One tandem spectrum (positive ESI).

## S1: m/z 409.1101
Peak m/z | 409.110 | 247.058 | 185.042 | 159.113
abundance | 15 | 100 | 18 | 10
[M+Na]+ of C17H22O10; a weak lead is Sinapoylhexoside, COc1cc(C=CC(=O)OC2OC(CO)C(O)C(O)C2O)cc(OC)c1O or something close to it. A better scan would help confirm this. (p = 0.60). It comes off at 4.2 min.
Annotated peaks: 409.110 precursor; 247.058 C11H12NaO5+; 185.042 C6H10NaO5+
Chance of each structure for C17H22O10 [M+Na]+: Sinapoylhexoside, COc1cc(C=CC(=O)OC2OC(CO)C(O)C(O)C2O)cc(OC)c1O: 11%; Sinapic acid O-glucoside, COc1cc(C=CC(=O)O)cc(OC)c1OC1OC(CO)C(O)C(O)C1O: 6%; something else: 83%

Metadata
Sample origin: Arabidopsis thaliana
Mass spectrometer: Q Exactive
Sample metadata: genotype: wild type (Columbia)
Dataset: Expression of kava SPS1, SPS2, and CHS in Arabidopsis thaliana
Keywords: kava, Piper methysticum
Repository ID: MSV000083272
